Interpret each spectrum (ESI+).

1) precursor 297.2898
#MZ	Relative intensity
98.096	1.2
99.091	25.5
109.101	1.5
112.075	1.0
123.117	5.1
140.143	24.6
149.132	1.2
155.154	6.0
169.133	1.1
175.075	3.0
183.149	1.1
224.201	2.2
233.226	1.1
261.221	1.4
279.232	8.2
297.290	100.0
C18H37N2O+; most likely C18H36N2O as [M+H]+. No structure assigned. Confidence 0.86. Retention time: 604 s.
Chance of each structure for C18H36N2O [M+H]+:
- N-(2,2,6,6-tetramethylpiperidin-4-yl)nonanamide, CCCCCCCCC(=O)NC1CC(C)(C)NC(C)(C)C1 0.16
- CC1(C)CC(OC2CC(C)(C)NC(C)(C)C2)CC(C)(C)N1 0.14
- CC1(C)CCCC(C)(C)N1N1C(C)(C)CC(O)CC1(C)C 0.10
- not listed 0.60
Peak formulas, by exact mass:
- 98.096 C6H12N+
- 99.091 C5H11N2+
- 109.101 C8H13+
- 112.075 C6H10NO+
- 123.117 C9H15+
- 140.143 C9H18N+
- 149.132 C11H17+
- 155.154 C9H19N2+
- 169.133 C9H17N2O+
- 183.149 C10H19N2O+
- 224.201 C14H26NO+ loss of C4H11N
- 233.226 C17H29+ loss of CH8N2O
- 297.290 precursor

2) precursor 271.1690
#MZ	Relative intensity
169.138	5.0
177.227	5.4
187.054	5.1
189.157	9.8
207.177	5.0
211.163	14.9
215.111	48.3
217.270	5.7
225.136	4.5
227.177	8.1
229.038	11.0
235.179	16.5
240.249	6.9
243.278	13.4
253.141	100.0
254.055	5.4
Ion formula C18H23O2+; adduct and structure open. A better scan would help confirm this. Much of the strong signal is not assigned to this ion. Retention time: 606 s.

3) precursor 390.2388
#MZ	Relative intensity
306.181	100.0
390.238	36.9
C21H32N3O4+; most likely C21H31N3O4 as [M+H]+. No structure assigned. Confidence 0.75. Retention time: 607 s.
Peak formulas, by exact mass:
- 306.181 C16H24N3O3+ loss of C5H8O
- 390.238 precursor

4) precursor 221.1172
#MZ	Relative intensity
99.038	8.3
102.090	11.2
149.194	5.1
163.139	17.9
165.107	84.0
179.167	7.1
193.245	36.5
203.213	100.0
Ion formula C13H17O3+; adduct and structure open. A better scan would help confirm this. Much of the strong signal is not assigned to this ion. Retention time: 613 s.

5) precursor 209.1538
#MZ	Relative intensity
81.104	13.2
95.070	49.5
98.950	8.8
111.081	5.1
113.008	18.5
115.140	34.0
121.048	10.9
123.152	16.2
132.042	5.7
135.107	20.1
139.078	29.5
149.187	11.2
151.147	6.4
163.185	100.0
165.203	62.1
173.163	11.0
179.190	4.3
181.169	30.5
Ion formula C13H21O2+; adduct and structure open. A better scan would help confirm this. Much of the strong signal is not assigned to this ion. Retention time: 618 s.

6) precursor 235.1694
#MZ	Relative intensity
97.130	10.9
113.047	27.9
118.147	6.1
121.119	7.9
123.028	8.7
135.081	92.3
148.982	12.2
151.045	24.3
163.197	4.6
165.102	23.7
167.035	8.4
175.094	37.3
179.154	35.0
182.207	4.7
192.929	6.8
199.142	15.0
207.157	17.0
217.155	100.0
Ion formula C15H23O2+; adduct and structure open. A better scan would help confirm this. Much of the strong signal is not assigned to this ion. Retention time: 635 s.

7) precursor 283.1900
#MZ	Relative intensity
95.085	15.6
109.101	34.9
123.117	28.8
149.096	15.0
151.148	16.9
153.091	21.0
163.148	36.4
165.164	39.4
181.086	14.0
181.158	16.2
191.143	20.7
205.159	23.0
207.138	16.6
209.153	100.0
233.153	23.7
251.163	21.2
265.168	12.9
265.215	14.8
C16H27O4+; most likely C16H26O4 as [M+H]+. No structure assigned. Confidence 0.84. Retention time: 635 s.
Peak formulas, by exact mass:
- 95.085 C7H11+
- 109.101 C8H13+
- 123.117 C9H15+
- 149.096 C10H13O+
- 151.148 C11H19+
- 153.091 C9H13O2+
- 163.148 C12H19+
- 165.164 C12H21+
- 181.086 C10H13O3+
- 181.158 C12H21O+
- 191.143 C13H19O+ loss of C3H8O3
- 205.159 C14H21O+ loss of C2H6O3
- 207.138 C13H19O2+ loss of C3H8O2
- 209.153 C13H21O2+ loss of C3H6O2
- 233.153 C15H21O2+ loss of CH6O2
- 251.163 C15H23O3+ loss of CH4O

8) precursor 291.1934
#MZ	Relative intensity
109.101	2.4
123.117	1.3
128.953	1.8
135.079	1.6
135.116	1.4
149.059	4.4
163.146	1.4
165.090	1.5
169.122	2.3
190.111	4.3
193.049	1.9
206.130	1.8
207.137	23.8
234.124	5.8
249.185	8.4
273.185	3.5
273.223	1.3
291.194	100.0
By mass alone: 169.122 C10H17O2+, 123.117 C9H15+, 109.101 C8H13+. Retention time: 649 s.

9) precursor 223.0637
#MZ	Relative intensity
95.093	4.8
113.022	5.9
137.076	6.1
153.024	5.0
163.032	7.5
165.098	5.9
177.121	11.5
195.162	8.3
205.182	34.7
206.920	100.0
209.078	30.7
Reads as siloxane background ion. A better scan would help confirm this. Confidence 0.93. Retention time: 657 s.

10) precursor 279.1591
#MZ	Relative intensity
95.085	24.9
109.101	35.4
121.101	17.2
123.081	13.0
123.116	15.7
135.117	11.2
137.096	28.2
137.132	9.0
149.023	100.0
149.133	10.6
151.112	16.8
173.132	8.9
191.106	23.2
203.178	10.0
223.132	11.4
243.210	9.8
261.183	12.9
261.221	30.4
C16H23O4+; most likely C16H22O4 as [M+H]+. No structure assigned. Confidence 1.00. Retention time: 657 s.
Chance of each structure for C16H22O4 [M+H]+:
- Dibutyl phthalate, CCCCOC(=O)c1ccccc1C(=O)OCCCC 0.28
- Diisobutyl phthalate, CC(C)COC(=O)c1ccccc1C(=O)OCC(C)C 0.11
- MEHP, CCCCC(CC)COC(=O)c1ccccc1C(=O)O 0.07
- not listed 0.54
Peak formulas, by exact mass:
- 95.085 C7H11+
- 109.101 C8H13+
- 121.101 C9H13+
- 123.081 C8H11O+
- 123.116 C9H15+
- 135.117 C10H15+
- 137.096 C9H13O+
- 137.132 C10H17+
- 149.023 C8H5O3+
- 149.133 C11H17+
- 151.112 C10H15O+
- 173.132 C13H17+
- 191.106 C12H15O2+ loss of C4H8O2
- 223.132 C13H19O3+ loss of C3H4O

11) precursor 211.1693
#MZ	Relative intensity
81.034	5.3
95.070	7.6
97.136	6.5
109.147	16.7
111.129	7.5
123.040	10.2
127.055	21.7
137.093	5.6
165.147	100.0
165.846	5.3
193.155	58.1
Ion formula C13H23O2+; adduct and structure open. A better scan would help confirm this. Much of the strong signal is not assigned to this ion. Retention time: 667 s.

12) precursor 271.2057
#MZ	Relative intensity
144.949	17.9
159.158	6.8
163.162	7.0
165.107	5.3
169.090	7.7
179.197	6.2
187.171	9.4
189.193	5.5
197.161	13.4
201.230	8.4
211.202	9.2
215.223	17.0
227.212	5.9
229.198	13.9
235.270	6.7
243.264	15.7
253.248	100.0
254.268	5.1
Ion formula C19H27O+; adduct and structure open. A better scan would help confirm this. Much of the strong signal is not assigned to this ion. Retention time: 673 s.

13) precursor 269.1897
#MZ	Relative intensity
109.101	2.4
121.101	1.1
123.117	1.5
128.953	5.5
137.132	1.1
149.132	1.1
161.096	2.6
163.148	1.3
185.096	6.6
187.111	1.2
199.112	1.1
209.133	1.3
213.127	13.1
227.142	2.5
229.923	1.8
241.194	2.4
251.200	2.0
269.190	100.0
Best ion formula, uncertain: C19H25O+. Confidence 0.85. Retention time: 688 s.
Peak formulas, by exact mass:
- 109.101 C8H13+
- 121.101 C9H13+
- 123.117 C9H15+
- 137.132 C10H17+
- 149.132 C11H17+
- 161.096 C11H13O+
- 163.148 C12H19+
- 185.096 C13H13O+ loss of C6H12
- 187.111 C13H15O+ loss of C6H10
- 199.112 C14H15O+ loss of C5H10
- 209.133 C16H17+ loss of C3H8O
- 213.127 C15H17O+ loss of C4H8
- 227.142 C16H19O+ loss of C3H6
- 241.194 C18H25+ loss of CO
- 269.190 precursor

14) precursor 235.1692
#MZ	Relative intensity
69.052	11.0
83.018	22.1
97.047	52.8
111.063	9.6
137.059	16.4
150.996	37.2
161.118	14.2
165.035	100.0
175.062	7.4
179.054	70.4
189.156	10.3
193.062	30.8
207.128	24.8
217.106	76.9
Ion formula C15H23O2+; adduct and structure open. A better scan would help confirm this. Much of the strong signal is not assigned to this ion. Retention time: 693 s.

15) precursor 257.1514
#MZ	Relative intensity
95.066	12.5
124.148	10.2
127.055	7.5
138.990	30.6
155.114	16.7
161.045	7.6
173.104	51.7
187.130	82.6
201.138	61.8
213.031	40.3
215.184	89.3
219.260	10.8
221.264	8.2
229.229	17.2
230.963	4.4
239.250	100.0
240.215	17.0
Best ion formula, uncertain: C15H22NaO2+. Another ion of the same compound would help confirm this. Much of the strong signal is not assigned to this ion. Retention time: 697 s.

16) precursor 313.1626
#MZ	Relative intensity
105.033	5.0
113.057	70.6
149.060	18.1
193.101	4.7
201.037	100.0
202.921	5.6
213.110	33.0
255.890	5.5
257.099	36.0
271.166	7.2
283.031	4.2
C14H26NaO6+; most likely C14H26O6 as [M+Na]+. No structure assigned. Confidence 0.73. Retention time: 697 s.
Chance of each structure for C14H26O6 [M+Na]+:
- CC(C)(C)OC(=O)OCCCCOC(=O)OC(C)(C)C (in silico) 0.14
- not listed 0.86
Peak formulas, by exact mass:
- 105.033 C7H5O+
- 113.057 C4H10NaO2+
- 149.060 C9H9O2+
- 201.037 C6H10NaO6+
- 213.110 C9H18NaO4+
- 257.099 C10H18NaO6+ loss of C4H8

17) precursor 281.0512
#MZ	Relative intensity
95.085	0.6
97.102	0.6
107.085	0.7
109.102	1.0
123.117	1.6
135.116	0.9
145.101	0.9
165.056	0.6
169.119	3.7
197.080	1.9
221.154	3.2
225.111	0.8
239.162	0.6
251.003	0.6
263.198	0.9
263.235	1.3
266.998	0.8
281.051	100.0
No annotation. Retention time: 705 s.

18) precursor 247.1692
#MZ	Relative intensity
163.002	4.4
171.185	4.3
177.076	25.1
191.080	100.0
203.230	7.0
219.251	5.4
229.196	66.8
Ion formula C16H23O2+; adduct and structure open. A better scan would help confirm this. Much of the strong signal is not assigned to this ion. Retention time: 708 s.

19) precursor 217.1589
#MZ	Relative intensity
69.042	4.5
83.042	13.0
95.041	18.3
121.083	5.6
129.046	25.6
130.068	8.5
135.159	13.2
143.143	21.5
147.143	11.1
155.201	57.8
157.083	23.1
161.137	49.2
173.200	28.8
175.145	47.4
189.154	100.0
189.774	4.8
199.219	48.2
Ion formula C15H21O+; adduct and structure open. A better scan would help confirm this. Much of the strong signal is not assigned to this ion. Retention time: 709 s.

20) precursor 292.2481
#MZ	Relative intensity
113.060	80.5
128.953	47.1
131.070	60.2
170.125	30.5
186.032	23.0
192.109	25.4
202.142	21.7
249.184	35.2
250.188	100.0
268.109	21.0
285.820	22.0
No annotation. Retention time: 710 s.

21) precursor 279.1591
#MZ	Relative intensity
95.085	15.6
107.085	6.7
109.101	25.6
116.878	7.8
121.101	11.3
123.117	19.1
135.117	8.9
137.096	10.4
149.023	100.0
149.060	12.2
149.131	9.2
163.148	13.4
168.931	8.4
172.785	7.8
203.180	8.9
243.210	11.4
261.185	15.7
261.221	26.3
C16H23O4+; most likely C16H22O4 as [M+H]+. No structure assigned. Confidence 0.86. Retention time: 719 s.
Peak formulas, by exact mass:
- 95.085 C7H11+
- 107.085 C8H11+
- 109.101 C8H13+
- 121.101 C9H13+
- 123.117 C9H15+
- 135.117 C10H15+
- 137.096 C9H13O+
- 149.023 C8H5O3+
- 149.060 C9H9O2+
- 149.131 C11H17+
- 163.148 C12H19+

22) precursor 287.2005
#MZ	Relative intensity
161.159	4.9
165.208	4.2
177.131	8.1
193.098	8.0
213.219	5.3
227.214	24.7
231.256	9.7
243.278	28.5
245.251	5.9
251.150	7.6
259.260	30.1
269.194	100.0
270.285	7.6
Best ion formula, uncertain: C19H27O2+. Retention time: 722 s.

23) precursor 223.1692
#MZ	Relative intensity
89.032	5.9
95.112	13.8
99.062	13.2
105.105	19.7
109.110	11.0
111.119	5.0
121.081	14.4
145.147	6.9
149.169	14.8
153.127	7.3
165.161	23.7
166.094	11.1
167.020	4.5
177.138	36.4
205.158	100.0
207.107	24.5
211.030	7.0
Best ion formula, uncertain: C14H23O2+. Much of the strong signal is not assigned to this ion. Retention time: 723 s.

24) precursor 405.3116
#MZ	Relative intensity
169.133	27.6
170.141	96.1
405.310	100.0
By mass alone: 169.133 C9H17N2O+. Candidate ion formulas, none certain: C24H41N2O3+, score 0.59. The first would be C24H40N2O3 as [M+H]+. Retention time: 726 s.

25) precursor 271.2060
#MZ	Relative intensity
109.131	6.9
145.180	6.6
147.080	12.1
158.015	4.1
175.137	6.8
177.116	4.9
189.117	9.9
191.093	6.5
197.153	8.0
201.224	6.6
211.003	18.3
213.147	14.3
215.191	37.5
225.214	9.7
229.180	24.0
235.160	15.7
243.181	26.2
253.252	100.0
Ion formula C19H27O+; adduct and structure open. A better scan would help confirm this. Much of the strong signal is not assigned to this ion. Retention time: 737 s.

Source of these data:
Species: Homo sapiens
Acquired on: LTQ Orbitrap Velos
Time: 12 h
Treatment: icMERS-CoV infection
Material: primary lung fibroblasts
Method: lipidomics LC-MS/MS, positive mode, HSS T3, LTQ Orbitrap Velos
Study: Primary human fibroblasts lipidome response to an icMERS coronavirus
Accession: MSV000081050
